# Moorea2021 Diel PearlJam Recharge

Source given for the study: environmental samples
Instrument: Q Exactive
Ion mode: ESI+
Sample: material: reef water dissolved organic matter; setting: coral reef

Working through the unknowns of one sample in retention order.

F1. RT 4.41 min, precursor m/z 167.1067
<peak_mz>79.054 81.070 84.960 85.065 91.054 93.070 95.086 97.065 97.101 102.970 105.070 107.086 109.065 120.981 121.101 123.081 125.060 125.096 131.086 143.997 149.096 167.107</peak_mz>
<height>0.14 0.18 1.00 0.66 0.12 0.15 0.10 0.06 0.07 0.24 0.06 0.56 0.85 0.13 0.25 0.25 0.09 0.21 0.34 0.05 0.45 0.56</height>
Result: Likely formula C10H14O2 ([M+H]+, ion C10H15O2+).
Fragment ions: 79.054 C6H7+ (loss of C4H8O2) | 81.070 C6H9+ (loss of C4H6O2) | 85.065 C5H9O+ (loss of C5H6O) | 91.054 C7H7+ (loss of C3H8O2) | 93.070 C7H9+ (loss of C3H6O2) | 95.086 C7H11+ (loss of C3H4O2) | 97.065 C6H9O+ (loss of C4H6O) | 97.101 C7H13+ (loss of C3H2O2) | 105.070 C8H9+ (loss of C2H6O2) | 107.086 C8H11+ (loss of C2H4O2) | 109.065 C7H9O+ (loss of C3H6O) | 121.101 C9H13+ (loss of CH2O2) | 123.081 C8H11O+ (loss of C2H4O) | 125.060 C7H9O2+ (loss of C3H6) | 125.096 C8H13O+ (loss of C2H2O) | 131.086 C10H11+ (loss of 2 H2O) | 149.096 C10H13O+ (loss of H2O) | 167.107 C10H15O2+ (precursor)

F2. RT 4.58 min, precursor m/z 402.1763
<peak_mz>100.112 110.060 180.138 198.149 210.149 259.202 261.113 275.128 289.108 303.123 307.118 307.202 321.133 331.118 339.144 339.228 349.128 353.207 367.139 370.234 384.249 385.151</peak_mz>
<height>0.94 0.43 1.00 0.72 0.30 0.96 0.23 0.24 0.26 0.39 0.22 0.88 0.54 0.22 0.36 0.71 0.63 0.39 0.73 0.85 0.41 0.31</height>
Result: Ion formula probably C18H28NO9+.
Fragment ions: 180.138 C11H18NO+ | 198.149 C11H20NO2+ | 210.149 C12H20NO2+ (loss of C6H8O7) | 261.113 C15H17O4+ (loss of C3H11NO5) | 275.128 C16H19O4+ (loss of C2H9NO5) | 289.108 C16H17O5+ (loss of C2H11NO4) | 303.123 C17H19O5+ (loss of CH9NO4) | 307.118 C16H19O6+ (loss of C2H9NO3) | 321.133 C17H21O6+ (loss of CH7NO3) | 331.118 C18H19O6+ (loss of H9NO3) | 339.144 C17H23O7+ (loss of CH5NO2) | 349.128 C18H21O7+ (loss of 2 H2O + NH3) | 367.139 C18H23O8+ (loss of H2O + NH3)

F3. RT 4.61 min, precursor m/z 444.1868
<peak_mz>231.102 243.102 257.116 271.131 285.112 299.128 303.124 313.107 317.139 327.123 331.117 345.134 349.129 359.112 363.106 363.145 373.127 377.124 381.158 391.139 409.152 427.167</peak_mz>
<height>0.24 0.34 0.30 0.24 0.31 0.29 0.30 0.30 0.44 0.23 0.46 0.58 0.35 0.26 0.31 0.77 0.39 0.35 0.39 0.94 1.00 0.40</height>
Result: Likely formula C20H26O10 ([M+NH4]+, ion C20H30NO10+).
Fragment ions: 231.102 C14H15O3+ | 243.102 C15H15O3+ | 285.112 C17H17O4+ (loss of C3H13NO6) | 299.128 C18H19O4+ (loss of C2H11NO6) | 303.124 C17H19O5+ (loss of C3H11NO5) | 313.107 C18H17O5+ (loss of C2H13NO5) | 317.139 C18H21O5+ (loss of C2H9NO5) | 327.123 C19H19O5+ (loss of CH11NO5) | 331.117 C18H19O6+ (loss of C2H11NO4) | 345.134 C19H21O6+ (loss of CH9NO4) | 349.129 C18H21O7+ (loss of C2H9NO3) | 359.112 C19H19O7+ (loss of CH11NO3) | 363.145 C19H23O7+ (loss of CH7NO3) | 377.124 C19H21O8+ (loss of CH9NO2) | 391.139 C20H23O8+ (loss of 2 H2O + NH3)

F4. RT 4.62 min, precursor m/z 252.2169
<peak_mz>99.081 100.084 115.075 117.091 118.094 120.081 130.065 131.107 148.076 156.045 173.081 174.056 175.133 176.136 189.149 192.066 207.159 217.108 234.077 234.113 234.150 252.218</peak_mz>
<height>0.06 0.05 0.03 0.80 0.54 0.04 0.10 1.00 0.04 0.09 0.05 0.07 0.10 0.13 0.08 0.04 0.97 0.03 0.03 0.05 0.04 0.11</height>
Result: Likely formula C12H26O4 ([M+NH4]+, ion C12H30NO4+). Class: Organooxygen compounds.
Fragment ions: 99.081 C6H11O+ (loss of C6H19NO3) | 117.091 C6H13O2+ (loss of C6H17NO2) | 131.107 C7H15O2+ (loss of C5H15NO2) | 175.133 C9H19O3+ (loss of C3H11NO) | 189.149 C10H21O3+ (loss of C2H9NO) | 207.159 C10H23O4+ (loss of C2H7N) | 252.218 C12H30NO4+ (precursor)

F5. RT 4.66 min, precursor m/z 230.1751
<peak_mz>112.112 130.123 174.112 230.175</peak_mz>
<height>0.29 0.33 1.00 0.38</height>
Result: [M+H]+ of C12H23NO3, probably Icaridin, CCC(C)OC(=O)N1CCCCC1CCO. Class: Piperidines.
Fragment ions: 112.112 C7H14N+ (loss of C5H10O3) | 130.123 C7H16NO+ (piece *N1CCCCC1CCO) | 174.112 C8H16NO3+ (piece *OC(=O)N1CCCCC1CCO) | 230.175 C12H24NO3+ (precursor)
Possible structures for C12H23NO3 [M+H]+ (probability): Icaridin, CCC(C)OC(=O)N1CCCCC1CCO: 81% | not listed: 19%

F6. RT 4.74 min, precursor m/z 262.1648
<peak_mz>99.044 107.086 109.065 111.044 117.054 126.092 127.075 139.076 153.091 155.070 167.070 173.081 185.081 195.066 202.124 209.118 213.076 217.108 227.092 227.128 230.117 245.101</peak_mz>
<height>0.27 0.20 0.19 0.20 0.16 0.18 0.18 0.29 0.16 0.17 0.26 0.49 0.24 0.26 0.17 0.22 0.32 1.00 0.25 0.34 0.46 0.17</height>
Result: Ion formula probably C12H24NO5+. This scan alone may not settle the call.
Fragment ions: 99.044 C5H7O2+ (loss of C7H17NO3) | 107.086 C8H11+ (loss of C4H13NO5) | 109.065 C7H9O+ (loss of C5H15NO4) | 111.044 C6H7O2+ (loss of C6H17NO3) | 117.054 C5H9O3+ (loss of C7H15NO2) | 126.092 C7H12NO+ (loss of C5H12O4) | 127.075 C7H11O2+ (loss of C5H13NO3) | 139.076 C8H11O2+ (loss of C4H13NO3) | 153.091 C9H13O2+ (loss of C3H11NO3) | 167.070 C9H11O3+ (loss of C3H13NO2) | 173.081 C8H13O4+ (loss of C4H11NO) | 185.081 C9H13O4+ (loss of C3H11NO) | 209.118 C12H17O3+ (loss of 2 H2O + NH3) | 217.108 C10H17O5+ (loss of C2H7N) | 227.128 C12H19O4+ (loss of H2O + NH3)

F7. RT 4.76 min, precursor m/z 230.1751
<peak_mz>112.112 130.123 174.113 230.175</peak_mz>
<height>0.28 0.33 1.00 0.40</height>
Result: [M+H]+ of C12H23NO3, probably Icaridin, CCC(C)OC(=O)N1CCCCC1CCO.
Fragment ions: 112.112 C7H14N+ (loss of C5H10O3) | 130.123 C7H16NO+ (piece *N1CCCCC1CCO) | 174.113 C8H16NO3+ (piece *OC(=O)N1CCCCC1CCO) | 230.175 C12H24NO3+ (precursor)
Possible structures for C12H23NO3 [M+H]+ (probability): Icaridin, CCC(C)OC(=O)N1CCCCC1CCO: 81% | not listed: 19%

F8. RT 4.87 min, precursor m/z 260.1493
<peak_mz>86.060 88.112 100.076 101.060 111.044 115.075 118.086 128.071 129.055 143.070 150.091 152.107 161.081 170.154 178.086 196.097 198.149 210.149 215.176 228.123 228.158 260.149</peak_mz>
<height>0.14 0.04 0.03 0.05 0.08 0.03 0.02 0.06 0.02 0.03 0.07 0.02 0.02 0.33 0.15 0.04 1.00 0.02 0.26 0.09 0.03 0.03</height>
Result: Likely formula C12H21NO5 ([M+H]+, ion C12H22NO5+).
Fragment ions: 86.060 C4H8NO+ (loss of C8H14O4) | 101.060 C5H9O2+ (loss of C7H13NO3) | 111.044 C6H7O2+ (loss of C6H15NO3) | 128.071 C6H10NO2+ (loss of C6H12O3) | 150.091 C9H12NO+ (loss of C3H10O4) | 170.154 C10H20NO+ (loss of C2H2O4) | 178.086 C10H12NO2+ (loss of C2H10O3) | 196.097 C10H14NO3+ (loss of C2H8O2) | 198.149 C11H20NO2+ (loss of CH2O3) | 228.123 C11H18NO4+ (loss of CH4O) | 260.149 C12H22NO5+ (precursor)
Possible structures for C12H21NO5 [M+H]+ (probability): O=C(O)CCCCCCC(=O)NCCCC(=O)O (in silico): 10% | not listed: 90%
